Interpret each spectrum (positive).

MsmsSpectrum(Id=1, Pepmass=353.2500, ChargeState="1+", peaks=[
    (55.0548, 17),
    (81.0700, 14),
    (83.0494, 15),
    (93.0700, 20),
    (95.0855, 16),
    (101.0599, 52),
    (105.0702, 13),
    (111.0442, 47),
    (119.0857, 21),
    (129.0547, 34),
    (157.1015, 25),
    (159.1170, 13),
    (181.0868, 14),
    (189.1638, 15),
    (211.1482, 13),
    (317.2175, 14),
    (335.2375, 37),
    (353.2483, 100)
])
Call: Best ion formula, uncertain: C24H33O2+. Retention time: 236 s.

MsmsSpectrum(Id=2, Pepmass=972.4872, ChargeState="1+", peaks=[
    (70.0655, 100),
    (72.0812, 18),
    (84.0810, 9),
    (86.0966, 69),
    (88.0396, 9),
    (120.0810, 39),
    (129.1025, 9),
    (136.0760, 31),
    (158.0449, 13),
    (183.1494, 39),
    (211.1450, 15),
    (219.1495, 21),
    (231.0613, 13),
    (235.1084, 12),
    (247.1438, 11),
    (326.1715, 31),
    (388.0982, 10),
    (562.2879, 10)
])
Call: Best ion formula, uncertain: C50H67N8O12+. The selected precursor is its M+1 isotope peak. Retention time: 236 s.

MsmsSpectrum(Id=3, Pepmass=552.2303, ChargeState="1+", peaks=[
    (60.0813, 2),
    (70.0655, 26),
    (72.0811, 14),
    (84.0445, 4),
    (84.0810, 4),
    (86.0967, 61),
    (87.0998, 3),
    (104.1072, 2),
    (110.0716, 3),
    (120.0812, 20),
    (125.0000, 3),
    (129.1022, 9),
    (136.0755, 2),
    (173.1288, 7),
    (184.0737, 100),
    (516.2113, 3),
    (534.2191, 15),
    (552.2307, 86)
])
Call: Neutral losses: H2O to 534.2191. Fragments with one fitting formula: 173.1288 C8H17N2O2+, 120.0812 C8H10N+, 86.0967 C5H12N+, 72.0811 C4H10N+, 70.0655 C4H8N+. Candidate ion formulas, none certain: C24H34N5O10+ 0.25. Retention time: 237 s.

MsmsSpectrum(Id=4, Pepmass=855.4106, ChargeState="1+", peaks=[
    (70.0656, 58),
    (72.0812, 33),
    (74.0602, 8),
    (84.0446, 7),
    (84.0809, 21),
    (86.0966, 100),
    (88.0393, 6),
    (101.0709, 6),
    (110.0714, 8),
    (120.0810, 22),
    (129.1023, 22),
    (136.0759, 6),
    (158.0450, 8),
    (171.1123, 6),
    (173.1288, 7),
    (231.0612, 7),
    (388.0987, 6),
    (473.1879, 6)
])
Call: Fragments with one fitting formula: 120.0810 C8H10N+, 86.0966 C5H12N+, 84.0809 C5H10N+, 72.0812 C4H10N+, 70.0656 C4H8N+. Retention time: 237 s.

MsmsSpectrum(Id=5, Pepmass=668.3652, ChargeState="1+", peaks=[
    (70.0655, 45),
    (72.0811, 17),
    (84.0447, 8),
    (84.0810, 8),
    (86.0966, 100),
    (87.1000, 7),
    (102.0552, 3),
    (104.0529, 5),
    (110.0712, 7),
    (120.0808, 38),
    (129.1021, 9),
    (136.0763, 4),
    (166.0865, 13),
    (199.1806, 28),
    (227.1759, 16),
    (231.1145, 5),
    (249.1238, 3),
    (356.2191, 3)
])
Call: Fragments with one fitting formula: 120.0808 C8H10N+, 86.0966 C5H12N+, 84.0810 C5H10N+, 72.0811 C4H10N+, 70.0655 C4H8N+. Retention time: 237 s.

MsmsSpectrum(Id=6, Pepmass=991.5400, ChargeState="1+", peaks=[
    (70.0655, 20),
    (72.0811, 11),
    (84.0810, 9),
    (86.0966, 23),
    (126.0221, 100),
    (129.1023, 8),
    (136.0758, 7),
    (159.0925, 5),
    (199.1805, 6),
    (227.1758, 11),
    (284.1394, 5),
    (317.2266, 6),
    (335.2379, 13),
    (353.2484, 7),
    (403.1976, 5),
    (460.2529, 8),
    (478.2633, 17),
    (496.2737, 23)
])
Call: Best ion formula, uncertain: C52H83N2O12S2+. This scan alone may not settle the call. Retention time: 236 s.

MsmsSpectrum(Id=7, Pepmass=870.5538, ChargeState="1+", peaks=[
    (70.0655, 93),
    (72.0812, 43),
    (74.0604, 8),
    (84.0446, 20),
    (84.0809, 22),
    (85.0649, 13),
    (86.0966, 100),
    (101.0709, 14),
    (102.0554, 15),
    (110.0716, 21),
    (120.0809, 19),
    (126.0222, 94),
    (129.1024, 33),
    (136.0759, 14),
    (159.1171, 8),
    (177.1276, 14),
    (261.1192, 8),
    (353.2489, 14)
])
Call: Fragments with one fitting formula: 110.0716 C5H8N3+, 86.0966 C5H12N+, 84.0809 C5H10N+, 72.0812 C4H10N+, 70.0655 C4H8N+. Retention time: 237 s.

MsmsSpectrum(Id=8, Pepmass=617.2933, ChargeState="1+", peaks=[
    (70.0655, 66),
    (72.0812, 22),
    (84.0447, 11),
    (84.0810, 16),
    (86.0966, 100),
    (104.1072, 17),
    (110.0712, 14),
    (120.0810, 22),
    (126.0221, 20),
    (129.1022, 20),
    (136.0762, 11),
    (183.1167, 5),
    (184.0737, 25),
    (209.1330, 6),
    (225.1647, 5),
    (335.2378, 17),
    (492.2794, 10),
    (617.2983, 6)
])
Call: Fragments with one fitting formula: 120.0810 C8H10N+, 104.1072 C5H14NO+, 86.0966 C5H12N+, 72.0812 C4H10N+, 70.0655 C4H8N+. Candidate ion formulas, none certain: C28H45N2O13+ 0.10. Retention time: 238 s.

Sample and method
Source: Mus musculus
Instrument: Q Exactive
Preparation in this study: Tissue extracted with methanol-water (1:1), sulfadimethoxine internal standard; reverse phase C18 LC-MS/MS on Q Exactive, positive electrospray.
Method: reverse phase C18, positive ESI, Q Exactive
Extract: methanol-water (1:1)
Project: ABX 3D Mouse Plates 1-16
